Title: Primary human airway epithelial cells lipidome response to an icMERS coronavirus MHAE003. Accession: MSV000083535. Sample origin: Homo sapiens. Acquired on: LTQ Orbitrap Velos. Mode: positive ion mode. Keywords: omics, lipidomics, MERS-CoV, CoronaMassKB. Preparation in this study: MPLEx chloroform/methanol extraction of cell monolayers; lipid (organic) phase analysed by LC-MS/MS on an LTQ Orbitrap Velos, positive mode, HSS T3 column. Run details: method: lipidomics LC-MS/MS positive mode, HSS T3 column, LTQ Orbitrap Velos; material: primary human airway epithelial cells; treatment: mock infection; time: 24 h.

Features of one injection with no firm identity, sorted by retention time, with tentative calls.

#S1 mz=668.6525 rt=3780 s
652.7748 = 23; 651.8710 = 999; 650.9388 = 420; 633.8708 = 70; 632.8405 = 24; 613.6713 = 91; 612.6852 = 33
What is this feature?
Reads as inorganic or metal-containing ion.

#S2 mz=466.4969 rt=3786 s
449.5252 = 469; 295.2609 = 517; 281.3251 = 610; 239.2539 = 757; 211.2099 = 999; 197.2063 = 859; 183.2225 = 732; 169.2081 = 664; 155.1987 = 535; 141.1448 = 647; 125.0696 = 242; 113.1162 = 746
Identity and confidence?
Ion formula C31H64NO+; adduct and structure open. A better scan would help confirm this.

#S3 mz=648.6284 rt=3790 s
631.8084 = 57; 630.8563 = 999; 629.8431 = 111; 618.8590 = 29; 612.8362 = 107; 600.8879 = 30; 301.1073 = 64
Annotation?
Ion formula C42H82NO3+; adduct and structure open. A better scan would help confirm this.

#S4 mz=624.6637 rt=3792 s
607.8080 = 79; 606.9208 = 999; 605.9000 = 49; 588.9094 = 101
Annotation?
Ion formula probably C41H86NO2+.

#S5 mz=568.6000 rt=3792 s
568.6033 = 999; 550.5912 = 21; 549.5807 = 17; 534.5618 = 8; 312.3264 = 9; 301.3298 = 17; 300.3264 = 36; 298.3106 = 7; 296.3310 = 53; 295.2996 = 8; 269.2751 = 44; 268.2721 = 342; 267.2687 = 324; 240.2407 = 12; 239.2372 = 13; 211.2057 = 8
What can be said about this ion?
Reads as inorganic or metal-containing ion. A better scan would help confirm this.

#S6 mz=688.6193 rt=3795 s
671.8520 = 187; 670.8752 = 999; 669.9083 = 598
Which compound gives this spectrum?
Reads as inorganic or metal-containing ion. A better scan would help confirm this.

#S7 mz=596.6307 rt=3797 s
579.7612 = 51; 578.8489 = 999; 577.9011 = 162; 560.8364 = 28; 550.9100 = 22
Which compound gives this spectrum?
Reads as inorganic or metal-containing ion. A better scan would help confirm this.

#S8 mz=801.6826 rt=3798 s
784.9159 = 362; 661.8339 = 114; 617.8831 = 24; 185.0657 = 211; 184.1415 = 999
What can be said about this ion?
Ion formula probably C46H94N2O6P+. A better scan would help confirm this. Some main peaks are unassigned, so the spectrum may be mixed.

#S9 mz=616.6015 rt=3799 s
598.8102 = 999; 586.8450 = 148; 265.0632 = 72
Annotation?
Ion formula C41H78NO2+; adduct and structure open. A better scan would help confirm this. Some main peaks are unassigned, so the spectrum may be mixed.

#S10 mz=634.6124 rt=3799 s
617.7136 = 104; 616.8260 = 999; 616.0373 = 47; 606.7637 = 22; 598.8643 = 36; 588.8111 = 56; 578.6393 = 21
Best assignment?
Reads as inorganic or metal-containing ion.

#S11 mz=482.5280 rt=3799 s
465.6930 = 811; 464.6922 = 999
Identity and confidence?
Ion formula C32H68NO+; adduct and structure open. A better scan would help confirm this.

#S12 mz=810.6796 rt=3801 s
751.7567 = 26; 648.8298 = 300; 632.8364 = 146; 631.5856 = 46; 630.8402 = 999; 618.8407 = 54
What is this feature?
Ion formula C48H92NO8+; adduct and structure open. A better scan would help confirm this. Some main peaks are unassigned, so the spectrum may be mixed.

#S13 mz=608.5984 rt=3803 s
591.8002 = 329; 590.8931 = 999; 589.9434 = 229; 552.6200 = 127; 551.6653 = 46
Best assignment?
Ion formula C39H78NO3+; adduct and structure open. A better scan would help confirm this.

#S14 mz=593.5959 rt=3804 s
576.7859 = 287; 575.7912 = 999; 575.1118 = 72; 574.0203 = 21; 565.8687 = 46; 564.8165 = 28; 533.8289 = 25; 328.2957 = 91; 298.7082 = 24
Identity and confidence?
Ion formula C38H77N2O2+; adduct and structure open. A better scan would help confirm this. Some main peaks are unassigned, so the spectrum may be mixed.

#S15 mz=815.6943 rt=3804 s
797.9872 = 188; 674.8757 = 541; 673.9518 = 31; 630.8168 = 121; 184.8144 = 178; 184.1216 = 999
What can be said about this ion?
Ion formula probably C47H96N2O6P+. A better scan would help confirm this. Some main peaks are unassigned, so the spectrum may be mixed.

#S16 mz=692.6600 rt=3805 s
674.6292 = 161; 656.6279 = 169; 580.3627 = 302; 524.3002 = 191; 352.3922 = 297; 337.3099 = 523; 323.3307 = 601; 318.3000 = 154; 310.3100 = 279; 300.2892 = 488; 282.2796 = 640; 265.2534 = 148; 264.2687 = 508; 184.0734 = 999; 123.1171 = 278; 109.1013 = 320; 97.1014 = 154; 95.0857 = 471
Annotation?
Reads as inorganic or metal-containing ion. A better scan would help confirm this.

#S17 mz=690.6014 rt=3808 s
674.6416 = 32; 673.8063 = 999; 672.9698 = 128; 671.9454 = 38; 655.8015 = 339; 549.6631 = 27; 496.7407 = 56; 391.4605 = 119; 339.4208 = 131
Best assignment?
Ion formula C43H80NO5+; adduct and structure open. A better scan would help confirm this. Some main peaks are unassigned, so the spectrum may be mixed.

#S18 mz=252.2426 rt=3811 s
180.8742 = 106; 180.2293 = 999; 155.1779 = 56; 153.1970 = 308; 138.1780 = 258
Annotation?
Ion formula C15H30N3+; adduct and structure open. A better scan would help confirm this. Some main peaks are unassigned, so the spectrum may be mixed.

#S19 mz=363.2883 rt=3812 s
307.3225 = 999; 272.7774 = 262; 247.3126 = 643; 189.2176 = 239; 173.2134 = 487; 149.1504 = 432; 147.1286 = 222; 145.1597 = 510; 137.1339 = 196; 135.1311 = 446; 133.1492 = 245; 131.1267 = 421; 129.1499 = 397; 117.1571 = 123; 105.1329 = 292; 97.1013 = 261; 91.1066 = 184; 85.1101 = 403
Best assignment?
Ion formula C23H39O3+; adduct and structure open. A better scan would help confirm this. Some main peaks are unassigned, so the spectrum may be mixed.

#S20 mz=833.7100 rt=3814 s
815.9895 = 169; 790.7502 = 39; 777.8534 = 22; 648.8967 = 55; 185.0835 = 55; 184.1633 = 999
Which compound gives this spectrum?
Ion formula probably C47H98N2O7P+. A better scan would help confirm this. Some main peaks are unassigned, so the spectrum may be mixed.

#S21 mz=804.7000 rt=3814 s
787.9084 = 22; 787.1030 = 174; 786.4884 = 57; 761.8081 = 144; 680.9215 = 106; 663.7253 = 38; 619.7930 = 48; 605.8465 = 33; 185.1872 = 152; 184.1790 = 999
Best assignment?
Ion formula probably C46H96N2O6P+. The selected precursor is its M+1 isotope peak.

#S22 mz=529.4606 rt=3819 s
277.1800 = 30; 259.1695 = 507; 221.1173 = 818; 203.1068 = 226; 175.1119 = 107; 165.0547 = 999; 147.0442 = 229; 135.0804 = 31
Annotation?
[M+H]+ of C35H60O3; a weak lead is CCCCCCCCCCCCCCCCCCOC(=O)C=Cc1cc(C(C)(C)C)c(O)c(C(C)(C)C)c1 or something close to it. Likely class: Fatty Acyls.
Fragment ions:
  259.1695 C17H23O2+
  221.1173 C13H17O3+
  203.1068 C13H15O2+
  175.1119 C12H15O+
  165.0547 C9H9O3+
  147.0442 C9H7O2+
Ranked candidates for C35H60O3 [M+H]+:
  CCCCCCCCCCCCCCCCCCOC(=O)C=Cc1cc(C(C)(C)C)c(O)c(C(C)(C)C)c1, p=70%
  something else, p=30%

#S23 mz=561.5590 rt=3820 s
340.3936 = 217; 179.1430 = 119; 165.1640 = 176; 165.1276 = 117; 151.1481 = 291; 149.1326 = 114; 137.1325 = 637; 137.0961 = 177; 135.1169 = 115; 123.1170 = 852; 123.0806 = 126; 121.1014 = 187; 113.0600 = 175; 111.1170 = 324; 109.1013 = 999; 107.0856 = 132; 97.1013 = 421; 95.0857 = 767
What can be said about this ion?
C38H73O2+; most likely C38H72O2 as [M+H]+. No structure assigned.
Fragment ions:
  179.1430 C12H19O+
  165.1640 C12H21+
  165.1276 C11H17O+
  151.1481 C11H19+
  149.1326 C11H17+
  137.1325 C10H17+
  137.0961 C9H13O+
  135.1169 C10H15+
  123.1170 C9H15+
  123.0806 C8H11O+
  121.1014 C9H13+
  113.0600 C6H9O2+
  111.1170 C8H15+
  109.1013 C8H13+
  107.0856 C8H11+
  97.1013 C7H13+
  95.0857 C7H11+

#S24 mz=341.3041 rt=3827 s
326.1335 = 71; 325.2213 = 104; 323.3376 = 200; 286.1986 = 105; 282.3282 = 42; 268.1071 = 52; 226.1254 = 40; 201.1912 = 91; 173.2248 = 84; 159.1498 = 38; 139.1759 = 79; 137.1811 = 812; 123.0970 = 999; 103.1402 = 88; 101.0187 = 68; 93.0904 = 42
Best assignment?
Ion formula C21H41O3+; adduct and structure open. A better scan would help confirm this. Some main peaks are unassigned, so the spectrum may be mixed.

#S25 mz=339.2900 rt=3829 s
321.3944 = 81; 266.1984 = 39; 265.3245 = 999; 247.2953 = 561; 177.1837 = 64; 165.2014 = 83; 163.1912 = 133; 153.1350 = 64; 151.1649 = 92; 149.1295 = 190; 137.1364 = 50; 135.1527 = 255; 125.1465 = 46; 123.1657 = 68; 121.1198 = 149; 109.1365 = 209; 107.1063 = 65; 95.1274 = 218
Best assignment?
Ion formula C21H39O3+; adduct and structure open. A better scan would help confirm this. Some main peaks are unassigned, so the spectrum may be mixed.
